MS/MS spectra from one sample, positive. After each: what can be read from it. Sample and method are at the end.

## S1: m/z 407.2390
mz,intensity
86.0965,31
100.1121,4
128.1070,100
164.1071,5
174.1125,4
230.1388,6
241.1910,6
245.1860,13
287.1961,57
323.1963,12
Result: Precursor loses C6H10O5 to 245.1860. Candidate ion formulas, none certain: C18H35N2O8+, score 0.69. The first would be C18H34N2O8 as [M+H]+. Assuming C18H35N2O8+: fragment formulas: 323.1963 C17H27N2O4+, 287.1961 C14H27N2O4+, 245.1860 C12H25N2O3+, 241.1910 C13H25N2O2+, 230.1388 C11H20NO4+, 174.1125 C8H16NO3+, 164.1071 C10H14NO+, 128.1070 C7H14NO+, 100.1121 C6H14N+, 86.0965 C5H12N+. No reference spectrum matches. RT 155 s.

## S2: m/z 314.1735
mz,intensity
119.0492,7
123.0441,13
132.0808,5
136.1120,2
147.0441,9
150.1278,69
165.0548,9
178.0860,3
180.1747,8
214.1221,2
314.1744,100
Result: By mass alone: 150.1278 C10H16N+, 132.0808 C9H10N+. Candidate ion formulas, none certain: C19H24NO3+, score 0.28. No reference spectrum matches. RT 155 s.

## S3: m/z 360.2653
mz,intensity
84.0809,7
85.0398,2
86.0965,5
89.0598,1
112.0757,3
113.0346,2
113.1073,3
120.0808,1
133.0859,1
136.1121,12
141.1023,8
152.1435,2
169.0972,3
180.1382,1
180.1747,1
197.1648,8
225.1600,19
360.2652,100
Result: Candidate ion formulas, none certain: C21H34N3O2+, score 0.65. The first would be C21H33N3O2 as [M+H]+. Assuming C21H34N3O2+: fragment formulas: 225.1600 C12H21N2O2+, 197.1648 C11H21N2O+, 180.1747 C12H22N+, 180.1382 C11H18NO+, 169.0972 C8H13N2O2+, 152.1435 C10H18N+, 141.1023 C7H13N2O+, 136.1121 C9H14N+, 120.0808 C8H10N+, 113.1073 C6H13N2+, 113.0346 C4H5N2O2+, 112.0757 C6H10NO+, 86.0965 C5H12N+, 85.0398 C3H5N2O+, 84.0809 C5H10N+. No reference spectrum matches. RT 155 s.

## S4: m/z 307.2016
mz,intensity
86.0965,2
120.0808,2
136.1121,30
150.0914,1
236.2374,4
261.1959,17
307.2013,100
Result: [M+H]+ of C17H26N2O3; a weak lead is CCc1cccc(C)c1NC(=O)CNC(C(=O)O)C(C)CC or something close to it. RT 158 s.
Assigned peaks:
  307.2013 C17H27N2O3+ precursor
  261.1959 C16H25N2O+ (CH2O2 lost)
  136.1121 C9H14N+
  120.0808 C8H10N+
  86.0965 C5H12N+
Structure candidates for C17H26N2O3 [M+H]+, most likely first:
  CCc1cccc(C)c1NC(=O)CNC(C(=O)O)C(C)CC 0.62
  CCC(C)C(NCC(=O)Nc1ccc(C(C)C)cc1)C(=O)O 0.05
  CCC(C)C(NCC(=O)Nc1c(C)cc(C)cc1C)C(=O)O 0.03
  something else 0.30

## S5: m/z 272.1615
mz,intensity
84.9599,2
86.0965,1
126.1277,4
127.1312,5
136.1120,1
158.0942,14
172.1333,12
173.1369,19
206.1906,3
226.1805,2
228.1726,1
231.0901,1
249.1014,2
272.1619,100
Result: Ion formula probably C15H23NNaO2+. This ion alone may not settle the call. RT 160 s.

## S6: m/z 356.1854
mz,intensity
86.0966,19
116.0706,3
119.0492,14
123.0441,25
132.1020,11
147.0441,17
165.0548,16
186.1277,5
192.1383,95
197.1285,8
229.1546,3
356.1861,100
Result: Ion formula probably C21H26NO4+. RT 161 s.
Assigned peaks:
  356.1861 C21H26NO4+ precursor
  192.1383 C12H18NO+
  186.1277 C13H16N+
  165.0548 C9H9O3+
  147.0441 C9H7O2+
  132.1020 C6H14NO2+
  123.0441 C7H7O2+
  119.0492 C8H7O+
  86.0966 C5H12N+

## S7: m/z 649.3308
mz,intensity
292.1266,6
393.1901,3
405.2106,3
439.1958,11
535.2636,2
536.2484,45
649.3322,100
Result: [M+Na]+ of C32H46N6O7; probably Isoleucine, L-prolyl-phenylalanyl-prolylglycyl-prolyl-, CCC(C)C(NC(=O)C1CCCN1C(=O)CNC(=O)C1CCCN1C(=O)C(Cc1ccccc1)NC(=O)C1CCCN1)C(=O)O or a near isomer. RT 165 s.
Structure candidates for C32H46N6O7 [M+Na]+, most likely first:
  Isoleucine, L-prolyl-phenylalanyl-prolylglycyl-prolyl-, CCC(C)C(NC(=O)C1CCCN1C(=O)CNC(=O)C1CCCN1C(=O)C(Cc1ccccc1)NC(=O)C1CCCN1)C(=O)O 0.70
  CC(C)CC(NC(=O)C1CCCN1C(=O)CNC(=O)C1CCCN1C(=O)C(Cc1ccccc1)NC(=O)C1CCCN1)C(=O)O (in silico) 0.03
  something else 0.27

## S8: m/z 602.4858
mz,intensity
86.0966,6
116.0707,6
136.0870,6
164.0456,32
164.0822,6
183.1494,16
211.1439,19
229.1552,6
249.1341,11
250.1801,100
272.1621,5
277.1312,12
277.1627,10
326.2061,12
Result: By mass alone: 116.0707 C5H10NO2+, 86.0966 C5H12N+. No formula scored well. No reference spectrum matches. RT 169 s.

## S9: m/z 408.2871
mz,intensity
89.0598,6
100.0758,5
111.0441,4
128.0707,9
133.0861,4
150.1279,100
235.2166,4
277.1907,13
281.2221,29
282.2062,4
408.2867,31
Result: By mass alone: 150.1279 C10H16N+, 89.0598 C4H9O2+. Candidate ion formulas, none certain: C22H38N3O4+, score 0.14. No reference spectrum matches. RT 170 s.

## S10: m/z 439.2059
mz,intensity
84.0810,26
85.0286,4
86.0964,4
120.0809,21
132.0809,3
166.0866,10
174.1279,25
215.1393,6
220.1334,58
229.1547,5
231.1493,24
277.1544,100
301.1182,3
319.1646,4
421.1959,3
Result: Precursor loses C6H10O5 to 277.1544. By mass alone: 174.1279 C12H16N+, 120.0809 C8H10N+, 84.0810 C5H10N+. Often a marker: 120.0809 (phenylalanine immonium), 84.0810 (lysine or pipecolate immonium); isomers are possible. Candidate ion formulas, none certain: C21H31N2O8+, score 0.21. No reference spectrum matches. RT 172 s.

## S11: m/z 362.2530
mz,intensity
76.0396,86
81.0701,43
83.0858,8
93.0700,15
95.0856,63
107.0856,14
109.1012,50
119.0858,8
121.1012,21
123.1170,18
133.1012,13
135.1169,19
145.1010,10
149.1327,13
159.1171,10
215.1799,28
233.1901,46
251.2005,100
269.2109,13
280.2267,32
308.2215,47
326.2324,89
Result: C18H36NO6+; most likely C18H35NO6 as [M+H]+. No structure assigned. This scan alone may not settle the call. RT 173 s.
Assigned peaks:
  326.2324 C18H32NO4+ (2 H2O lost)
  308.2215 C18H30NO3+ (3 H2O lost)
  280.2267 C17H30NO2+ (CH6O4 lost)
  269.2109 C16H29O3+ (C2H7NO3 lost)
  251.2005 C16H27O2+
  233.1901 C16H25O+
  215.1799 C16H23+
  159.1171 C12H15+
  149.1327 C11H17+
  145.1010 C11H13+
  135.1169 C10H15+
  133.1012 C10H13+
  123.1170 C9H15+
  121.1012 C9H13+
  119.0858 C9H11+
  109.1012 C8H13+
  107.0856 C8H11+
  95.0856 C7H11+
  93.0700 C7H9+
  83.0858 C6H11+
  81.0701 C6H9+
  76.0396 C2H6NO2+
Structure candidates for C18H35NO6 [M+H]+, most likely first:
  O=C(O)CNC(=O)CCCCCCCC(O)C(O)CCCCCCO (in silico) 0.15
  something else 0.85

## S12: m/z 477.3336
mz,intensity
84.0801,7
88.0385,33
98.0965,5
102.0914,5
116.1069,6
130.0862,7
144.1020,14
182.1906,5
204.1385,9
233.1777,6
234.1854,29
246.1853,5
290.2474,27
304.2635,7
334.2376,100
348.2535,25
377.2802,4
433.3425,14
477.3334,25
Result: Ion formula probably C27H45N2O5+. RT 178 s.
Assigned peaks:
  477.3334 C27H45N2O5+ precursor
  433.3425 C26H45N2O3+ (CO2 lost)
  348.2535 C21H34NO3+
  334.2376 C20H32NO3+
  304.2635 C20H34NO+
  290.2474 C19H32NO+
  246.1853 C16H24NO+
  234.1854 C15H24NO+
  204.1385 C13H18NO+
  182.1906 C12H24N+
  144.1020 C7H14NO2+
  130.0862 C6H12NO2+
  116.1069 C6H14NO+
  102.0914 C5H12NO+
  98.0965 C6H12N+
  88.0385 C3H6NO2+
  84.0801 C5H10N+

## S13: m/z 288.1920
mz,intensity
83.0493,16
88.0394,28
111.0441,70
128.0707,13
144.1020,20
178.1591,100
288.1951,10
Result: Candidate ion formulas, none certain: C13H26N3O4+, score 0.73. The first would be C13H25N3O4 as [M+H]+. Assuming C13H26N3O4+: assigned ions: 178.1591 C12H20N+, 144.1020 C7H14NO2+, 128.0707 C6H10NO2+, 111.0441 C6H7O2+, 88.0394 C3H6NO2+, 83.0493 C5H7O+. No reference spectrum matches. RT 178 s.

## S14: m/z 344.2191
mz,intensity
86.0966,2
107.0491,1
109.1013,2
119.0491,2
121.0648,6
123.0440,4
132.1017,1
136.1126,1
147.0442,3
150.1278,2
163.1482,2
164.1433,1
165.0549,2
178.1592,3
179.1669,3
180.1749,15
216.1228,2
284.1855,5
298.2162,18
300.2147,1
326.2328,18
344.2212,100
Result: By mass alone: 164.1433 C11H18N+, 163.1482 C12H19+, 150.1278 C10H16N+, 136.1126 C9H14N+, 109.1013 C8H13+, 86.0966 C5H12N+. No formula scored well. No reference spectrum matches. RT 179 s.

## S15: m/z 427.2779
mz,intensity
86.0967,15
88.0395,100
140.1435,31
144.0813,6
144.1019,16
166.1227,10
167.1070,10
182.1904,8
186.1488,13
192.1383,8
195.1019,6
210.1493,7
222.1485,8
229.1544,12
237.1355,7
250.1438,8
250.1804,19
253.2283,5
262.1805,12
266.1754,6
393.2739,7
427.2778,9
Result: By mass alone: 144.0813 C10H10N+, 140.1435 C9H18N+, 88.0395 C3H6NO2+, 86.0967 C5H12N+. Often a marker: 86.0967 (leucine or isoleucine immonium); isomers are possible. No formula scored well. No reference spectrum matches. RT 179 s.

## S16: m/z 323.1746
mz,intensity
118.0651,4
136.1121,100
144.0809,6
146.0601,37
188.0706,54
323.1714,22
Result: Ion formula probably C20H23N2O2+. RT 181 s.
Assigned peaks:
  188.0706 C11H10NO2+
  146.0601 C9H8NO+
  144.0809 C10H10N+
  136.1121 C9H14N+

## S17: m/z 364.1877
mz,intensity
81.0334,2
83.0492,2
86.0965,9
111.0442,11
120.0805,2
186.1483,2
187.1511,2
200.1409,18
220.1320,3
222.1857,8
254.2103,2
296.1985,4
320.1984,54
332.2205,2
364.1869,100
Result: Precursor loses CO2 to 320.1984. By mass alone: 111.0442 C6H7O2+, 86.0965 C5H12N+. Often a marker: 86.0965 (leucine or isoleucine immonium); isomers are possible. Candidate ion formulas, none certain: C18H26N3O5+, score 0.47. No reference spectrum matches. RT 183 s.

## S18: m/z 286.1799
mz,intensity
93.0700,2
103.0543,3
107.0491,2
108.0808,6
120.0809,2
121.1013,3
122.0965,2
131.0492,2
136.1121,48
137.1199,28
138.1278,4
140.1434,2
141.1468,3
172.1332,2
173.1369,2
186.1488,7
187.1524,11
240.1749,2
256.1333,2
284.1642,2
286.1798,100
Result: C18H24NO2+; most likely C18H23NO2 as [M+H]+. No structure assigned. RT 185 s.
Assigned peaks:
  286.1798 C18H24NO2+ precursor
  256.1333 C16H18NO2+ (C2H6 lost)
  240.1749 C17H22N+ (CH2O2 lost)
  186.1488 C10H20NO2+
  138.1278 C9H16N+
  136.1121 C9H14N+
  131.0492 C9H7O+
  121.1013 C9H13+
  108.0808 C7H10N+
  103.0543 C8H7+

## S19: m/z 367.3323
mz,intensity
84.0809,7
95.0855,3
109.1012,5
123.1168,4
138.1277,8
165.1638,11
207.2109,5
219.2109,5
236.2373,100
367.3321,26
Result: C22H43N2O2+; most likely C22H42N2O2 as [M+H]+. No structure assigned. RT 185 s.
Assigned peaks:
  367.3321 C22H43N2O2+ precursor
  236.2373 C16H30N+
  219.2109 C16H27+
  207.2109 C15H27+
  165.1638 C12H21+
  138.1277 C9H16N+
  123.1168 C9H15+
  109.1012 C8H13+
  84.0809 C5H10N+

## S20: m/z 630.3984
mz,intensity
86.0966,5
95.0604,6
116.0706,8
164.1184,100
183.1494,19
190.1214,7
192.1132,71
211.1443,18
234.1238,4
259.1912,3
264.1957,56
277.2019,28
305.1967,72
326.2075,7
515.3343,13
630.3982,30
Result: Ion formula probably C32H52N7O6+. RT 187 s.
Assigned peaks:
  630.3982 C32H52N7O6+ precursor
  264.1957 C16H26NO2+
  211.1443 C11H19N2O2+
  192.1132 C10H14N3O+
  183.1494 C10H19N2O+
  164.1184 C9H14N3+
  116.0706 C5H10NO2+
  95.0604 C5H7N2+
  86.0966 C5H12N+

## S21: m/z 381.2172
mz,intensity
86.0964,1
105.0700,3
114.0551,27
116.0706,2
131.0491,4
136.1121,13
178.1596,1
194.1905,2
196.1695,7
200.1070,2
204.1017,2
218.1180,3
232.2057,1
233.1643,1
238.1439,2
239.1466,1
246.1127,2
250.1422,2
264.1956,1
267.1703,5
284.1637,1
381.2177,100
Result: Ion formula probably C23H29N2O3+. RT 189 s.
Assigned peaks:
  381.2177 C23H29N2O3+ precursor
  284.1637 C18H22NO2+ (C5H7NO lost)
  267.1703 C14H23N2O3+
  246.1127 C14H16NO3+
  238.1439 C13H20NO3+
  233.1643 C14H21N2O+
  218.1180 C13H16NO2+
  204.1017 C12H14NO2+
  200.1070 C13H14NO+
  196.1695 C12H22NO+
  194.1905 C13H24N+
  178.1596 C12H20N+
  136.1121 C9H14N+
  131.0491 C9H7O+
  116.0706 C5H10NO2+
  114.0551 C5H8NO2+
  105.0700 C8H9+
  86.0964 C5H12N+

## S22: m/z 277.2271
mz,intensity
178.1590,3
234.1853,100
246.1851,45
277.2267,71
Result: C17H29N2O+; most likely C17H28N2O as [M+H]+. No structure assigned. RT 191 s.
Assigned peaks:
  277.2267 C17H29N2O+ precursor
  246.1851 C16H24NO+ (CH5N lost)
  234.1853 C15H24NO+ (C2H5N lost)

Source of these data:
Organism: Amycolatopsis
Mass spectrometer: Q-Exactive
Study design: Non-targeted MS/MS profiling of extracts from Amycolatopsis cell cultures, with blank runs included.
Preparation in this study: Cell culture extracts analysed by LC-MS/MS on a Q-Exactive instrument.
Method: Q-Exactive LC-MS/MS
Material: cell culture extract
Project: Amycolatopsis Extracts
